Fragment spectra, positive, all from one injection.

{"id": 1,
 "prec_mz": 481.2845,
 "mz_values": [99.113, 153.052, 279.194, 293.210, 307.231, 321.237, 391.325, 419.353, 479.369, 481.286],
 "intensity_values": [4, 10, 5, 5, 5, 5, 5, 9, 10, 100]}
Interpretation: Ion formula probably C28H43NaO3P+. Another ion of the same compound would help confirm this. RT = 11.8 min

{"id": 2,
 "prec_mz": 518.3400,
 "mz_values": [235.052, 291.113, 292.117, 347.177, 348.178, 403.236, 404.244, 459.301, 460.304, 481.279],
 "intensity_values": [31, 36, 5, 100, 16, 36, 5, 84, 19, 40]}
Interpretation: C30H49NO4P+; most likely C30H45O4P as [M+NH4]+. No structure assigned. (p = 0.73). RT = 11.8 min.
Ranked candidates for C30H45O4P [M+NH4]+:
  CC(=O)OP(Oc1ccc(C(C)(C)C)cc1C(C)(C)C)Oc1ccc(C(C)(C)C)cc1C(C)(C)C (in silico), p=19%
  none of these, p=81%
Peak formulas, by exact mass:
  235.052 C12H12O3P+
  291.113 C16H20O3P+
  347.177 C20H28O3P+
  459.301 C28H44O3P+ loss of C2H5NO

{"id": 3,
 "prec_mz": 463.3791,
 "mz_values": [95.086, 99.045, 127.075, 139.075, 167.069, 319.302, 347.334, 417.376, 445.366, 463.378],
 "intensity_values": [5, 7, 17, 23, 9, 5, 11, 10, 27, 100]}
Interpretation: C29H51O4+; most likely C29H50O4 as [M+H]+. No structure assigned. This scan alone may not settle the call. (p = 0.73). RT = 11.9 min.
Ranked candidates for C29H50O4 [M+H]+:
  Alpha-Tocospiro A, CC(=O)C1(O)C(C)=C(C)C(=O)C12CCC(C)(CCCC(C)CCCC(C)CCCC(C)C)O2, p=25%
  CC(=O)C12OC(C)(CCCC(C)CCCC(C)CCCC(C)C)CCC1(O)C(=O)C(C)=C2C, p=5%
  CC1=C2CCC(C)(CCCC(C)CCCC(C)CCCC(C)C)OC23OC3(C)C(C)(O)C1=O, p=3%
  none of these, p=67%
Peak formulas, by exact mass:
  95.086 C7H11+
  127.075 C7H11O2+
  139.075 C8H11O2+
  167.069 C9H11O3+
  445.366 C29H49O3+ loss of H2O
  463.378 C29H51O4+ (precursor)

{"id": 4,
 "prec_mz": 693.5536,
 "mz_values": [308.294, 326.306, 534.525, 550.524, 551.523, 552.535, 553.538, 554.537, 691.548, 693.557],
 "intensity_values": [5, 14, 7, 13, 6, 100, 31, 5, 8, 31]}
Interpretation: Likely the lipid PE-Cer 35:0;O3 (C37H77N2O7P, [M+H]+). (p = 0.90). RT = 11.9 min.
Peak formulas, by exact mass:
  308.294 C20H38NO+
  534.525 C35H68NO2+
  552.535 C35H70NO3+
  693.557 C37H78N2O7P+ (precursor)

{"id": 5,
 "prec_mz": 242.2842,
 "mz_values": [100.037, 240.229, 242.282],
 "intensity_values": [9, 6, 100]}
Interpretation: Ion formula probably C16H36N+. This scan alone may not settle the call. RT = 11.9 min

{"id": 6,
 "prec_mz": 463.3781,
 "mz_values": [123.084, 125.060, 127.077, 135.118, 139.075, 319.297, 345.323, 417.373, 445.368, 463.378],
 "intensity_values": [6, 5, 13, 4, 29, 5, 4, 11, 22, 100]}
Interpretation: The ion is C29H51O4+. This scan alone may not settle the call. RT = 11.9 min

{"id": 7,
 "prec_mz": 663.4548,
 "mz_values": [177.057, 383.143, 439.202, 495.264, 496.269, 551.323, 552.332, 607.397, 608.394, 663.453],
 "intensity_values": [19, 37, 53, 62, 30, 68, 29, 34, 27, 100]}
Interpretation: Ion formula probably C42H64O4P+. RT = 11.9 min

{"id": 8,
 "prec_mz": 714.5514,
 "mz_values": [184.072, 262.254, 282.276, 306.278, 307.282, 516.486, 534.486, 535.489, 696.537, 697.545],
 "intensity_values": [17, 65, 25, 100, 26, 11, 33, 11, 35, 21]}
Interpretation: A weak lead: HexCer 34:2;O3, C40H75NO9, [M+H]+. This scan alone may not settle the call. (p = 0.64). RT = 11.9 min.
Peak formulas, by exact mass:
  184.072 C9H12O4+•
  306.278 C20H36NO+
  534.486 C34H64NO3+
  696.537 C40H74NO8+ loss of H2O
  697.545 C40H75NO8+•

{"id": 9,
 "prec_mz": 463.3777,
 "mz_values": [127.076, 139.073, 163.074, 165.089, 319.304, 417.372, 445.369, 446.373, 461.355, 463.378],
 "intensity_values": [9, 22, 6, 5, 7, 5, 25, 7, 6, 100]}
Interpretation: Ion formula probably C29H51O4+. RT = 11.9 min

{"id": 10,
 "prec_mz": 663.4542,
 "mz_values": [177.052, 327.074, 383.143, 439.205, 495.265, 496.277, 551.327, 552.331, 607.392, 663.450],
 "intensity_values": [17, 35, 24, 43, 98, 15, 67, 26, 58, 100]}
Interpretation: Tentatively Tris(2,4-di-tert-butylphenyl)phosphate, CC(C)(C)c1ccc(OP(=O)(Oc2ccc(C(C)(C)C)cc2C(C)(C)C)Oc2ccc(C(C)(C)C)cc2C(C)(C)C)c(C(C)(C)C)c1 (C42H63O4P, [M+H]+). RT = 11.9 min

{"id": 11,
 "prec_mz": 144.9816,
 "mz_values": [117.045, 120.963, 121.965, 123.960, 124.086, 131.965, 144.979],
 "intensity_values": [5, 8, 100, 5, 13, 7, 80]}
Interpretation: Reads as inorganic or metal-containing ion. (p = 0.80). RT = 11.9 min

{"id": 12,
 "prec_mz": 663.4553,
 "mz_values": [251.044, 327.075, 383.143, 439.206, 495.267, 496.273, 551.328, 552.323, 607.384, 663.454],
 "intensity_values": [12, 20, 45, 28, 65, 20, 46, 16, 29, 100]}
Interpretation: The ion is C42H64O4P+. This scan alone may not settle the call. RT = 11.9 min

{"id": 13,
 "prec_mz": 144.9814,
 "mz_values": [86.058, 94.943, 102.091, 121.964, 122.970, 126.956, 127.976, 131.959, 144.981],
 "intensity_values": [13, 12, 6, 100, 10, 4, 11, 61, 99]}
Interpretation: Reads as inorganic or metal-containing ion. (p = 0.80). RT = 12.0 min

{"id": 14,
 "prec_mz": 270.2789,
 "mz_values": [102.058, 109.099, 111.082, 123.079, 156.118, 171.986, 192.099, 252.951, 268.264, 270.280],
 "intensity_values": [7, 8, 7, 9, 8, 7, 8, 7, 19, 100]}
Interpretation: Ion formula probably C17H36NO+. This scan alone may not settle the call. RT = 12.0 min

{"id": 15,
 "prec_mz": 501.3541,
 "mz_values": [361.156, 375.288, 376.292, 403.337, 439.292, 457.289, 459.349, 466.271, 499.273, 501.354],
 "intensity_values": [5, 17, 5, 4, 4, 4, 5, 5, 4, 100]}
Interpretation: Ion formula probably C29H50NaO5+. Another ion of the same compound would help confirm this. RT = 12.0 min

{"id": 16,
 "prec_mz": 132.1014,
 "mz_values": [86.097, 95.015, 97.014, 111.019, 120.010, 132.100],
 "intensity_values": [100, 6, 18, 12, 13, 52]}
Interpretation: Losses from the precursor: CH2O2 to 86.097. No formula scored well. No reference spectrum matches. RT = 12.0 min

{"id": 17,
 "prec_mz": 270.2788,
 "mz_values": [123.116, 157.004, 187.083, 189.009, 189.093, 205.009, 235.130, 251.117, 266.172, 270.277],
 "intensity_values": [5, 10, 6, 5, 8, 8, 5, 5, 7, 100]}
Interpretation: Ion formula probably C17H36NO+. RT = 12.0 min

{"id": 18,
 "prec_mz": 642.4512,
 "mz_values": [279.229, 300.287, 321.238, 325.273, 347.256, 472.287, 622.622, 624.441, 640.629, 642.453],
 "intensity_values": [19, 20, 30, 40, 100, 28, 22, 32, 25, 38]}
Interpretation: Losses from the precursor: H2O to 624.441. No formula scored well. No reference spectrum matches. RT = 12.0 min

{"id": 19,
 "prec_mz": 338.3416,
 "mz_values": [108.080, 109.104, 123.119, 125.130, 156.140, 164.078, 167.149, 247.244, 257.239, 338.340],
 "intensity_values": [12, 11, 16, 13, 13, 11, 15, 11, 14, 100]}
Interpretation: Ion formula probably C22H44NO+. This scan alone may not settle the call. RT = 12.0 min

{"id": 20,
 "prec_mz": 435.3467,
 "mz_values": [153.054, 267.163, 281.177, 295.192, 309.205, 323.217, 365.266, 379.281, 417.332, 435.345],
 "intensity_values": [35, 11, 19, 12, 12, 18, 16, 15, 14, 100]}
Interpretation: Ion formula probably C27H47O4+. RT = 12.0 min

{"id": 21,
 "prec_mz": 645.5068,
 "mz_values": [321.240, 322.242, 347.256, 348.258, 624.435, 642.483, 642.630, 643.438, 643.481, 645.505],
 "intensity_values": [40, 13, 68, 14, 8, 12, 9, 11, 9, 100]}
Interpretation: Ion formula probably C40H69O6+. RT = 12.1 min

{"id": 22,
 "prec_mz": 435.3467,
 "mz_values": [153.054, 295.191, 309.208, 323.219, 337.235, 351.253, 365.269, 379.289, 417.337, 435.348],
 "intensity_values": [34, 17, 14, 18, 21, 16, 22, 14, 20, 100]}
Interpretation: Small ions: 153.054 C8H9O3+. No formula scored well. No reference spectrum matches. RT = 12.1 min

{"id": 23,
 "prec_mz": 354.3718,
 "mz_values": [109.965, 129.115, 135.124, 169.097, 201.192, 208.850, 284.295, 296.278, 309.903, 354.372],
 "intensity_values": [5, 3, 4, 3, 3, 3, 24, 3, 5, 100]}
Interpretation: The ion is C23H48NO+. This scan alone may not settle the call. RT = 12.1 min

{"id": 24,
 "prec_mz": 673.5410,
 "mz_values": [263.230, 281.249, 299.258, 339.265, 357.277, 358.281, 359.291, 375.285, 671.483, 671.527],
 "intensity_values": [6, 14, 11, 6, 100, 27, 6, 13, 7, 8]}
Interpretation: [M+H]+ of C42H72O6; a weak lead is CCCCCCCCC=CCCCCCCCC(=O)OC1CCC2(C)C(C1)CC(O)C1C2CC(O)C2(C)C(C(C)CCC(=O)O)CCC12 or something close to it. This scan alone may not settle the call. (p = 0.69). RT = 12.1 min.
Peak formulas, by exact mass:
  299.258 C18H35O3+
  357.277 C24H37O2+

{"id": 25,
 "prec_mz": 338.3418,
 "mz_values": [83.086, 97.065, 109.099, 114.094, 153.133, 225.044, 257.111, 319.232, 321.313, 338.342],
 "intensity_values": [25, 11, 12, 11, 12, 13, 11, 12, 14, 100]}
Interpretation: Ion formula probably C22H44NO+. RT = 12.1 min

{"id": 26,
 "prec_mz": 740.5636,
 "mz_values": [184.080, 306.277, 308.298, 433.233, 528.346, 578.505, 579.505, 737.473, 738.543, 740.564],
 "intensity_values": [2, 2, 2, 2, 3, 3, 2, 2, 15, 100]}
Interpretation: Ion formula probably C40H79NNaO9+. This scan alone may not settle the call. RT = 12.1 min

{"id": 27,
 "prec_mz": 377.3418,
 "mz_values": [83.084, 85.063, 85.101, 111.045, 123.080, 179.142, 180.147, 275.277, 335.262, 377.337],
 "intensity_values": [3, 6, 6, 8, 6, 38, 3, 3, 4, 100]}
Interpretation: Small ions: 123.080 C8H11O+, 85.101 C6H13+. No formula scored well. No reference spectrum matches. RT = 12.1 min

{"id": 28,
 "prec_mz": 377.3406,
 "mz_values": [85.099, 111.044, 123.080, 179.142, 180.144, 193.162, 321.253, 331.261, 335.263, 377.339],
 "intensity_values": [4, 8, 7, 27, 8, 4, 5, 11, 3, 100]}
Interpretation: Ion formula probably C25H45O2+. (p = 0.81). RT = 12.1 min.
Peak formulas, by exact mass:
  111.044 C6H7O2+
  123.080 C8H11O+
  179.142 C12H19O+
  377.339 C25H45O2+ (precursor)

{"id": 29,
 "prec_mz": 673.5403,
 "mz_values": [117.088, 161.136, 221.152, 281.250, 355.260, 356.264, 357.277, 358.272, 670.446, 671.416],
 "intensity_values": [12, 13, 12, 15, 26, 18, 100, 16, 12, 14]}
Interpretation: Ion formula probably C42H73O6+. RT = 12.1 min

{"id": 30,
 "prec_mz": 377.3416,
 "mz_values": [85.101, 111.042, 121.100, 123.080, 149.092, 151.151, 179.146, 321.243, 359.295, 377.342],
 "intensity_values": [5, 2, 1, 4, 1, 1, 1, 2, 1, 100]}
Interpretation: Ion formula probably C25H45O2+. This scan alone may not settle the call. RT = 12.2 min

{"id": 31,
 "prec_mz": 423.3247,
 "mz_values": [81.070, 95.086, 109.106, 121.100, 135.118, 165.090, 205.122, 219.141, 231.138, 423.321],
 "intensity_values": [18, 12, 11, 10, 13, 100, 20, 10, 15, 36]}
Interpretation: The ion is C29H43O2+. This scan alone may not settle the call. (p = 0.93). RT = 12.2 min.
Ranked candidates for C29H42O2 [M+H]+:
  CC(C)=CCCC(C)=CC=CC(C)=CCCC1(C)CCc2c(C)c(O)c(C)c(C)c2O1, p=12%
  none of these, p=88%
Peak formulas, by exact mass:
  81.070 C6H9+
  95.086 C7H11+
  121.100 C9H13+
  165.090 C10H13O2+
  205.122 C13H17O2+
  423.321 C29H43O2+ (precursor)

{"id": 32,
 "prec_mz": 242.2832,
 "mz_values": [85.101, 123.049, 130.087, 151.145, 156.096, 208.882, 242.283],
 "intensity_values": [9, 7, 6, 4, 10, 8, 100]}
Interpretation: The ion is C16H36N+. This scan alone may not settle the call. RT = 12.2 min

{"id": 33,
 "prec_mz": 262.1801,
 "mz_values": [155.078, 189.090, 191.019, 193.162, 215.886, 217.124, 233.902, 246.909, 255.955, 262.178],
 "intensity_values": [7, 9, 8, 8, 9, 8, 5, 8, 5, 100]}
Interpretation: Ion formula probably C16H24NO2+. RT = 12.2 min

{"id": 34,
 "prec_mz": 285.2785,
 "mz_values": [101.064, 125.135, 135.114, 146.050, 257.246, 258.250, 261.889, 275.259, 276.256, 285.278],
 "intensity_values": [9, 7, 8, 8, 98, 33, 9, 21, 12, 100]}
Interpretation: [M+H]+ of C18H36O2; a weak lead is ethyl hexadecanoate, CCCCCCCCCCCCCCCC(=O)OCC or something close to it. Likely class: Fatty Acyls. (p = 0.58). RT = 12.2 min.
Ranked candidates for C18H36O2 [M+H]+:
  ethyl hexadecanoate, CCCCCCCCCCCCCCCC(=O)OCC, p=58%
  stearic acid, CCCCCCCCCCCCCCCCCC(=O)O, p=14%
  none of these, p=28%
Peak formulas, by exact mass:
  257.246 C16H33O2+ loss of C2H4
  285.278 C18H37O2+ (precursor)

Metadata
Organism or sample type: Mus musculus
Mass spectrometer: maXis
Project: CalTech murine model autism study
Accession: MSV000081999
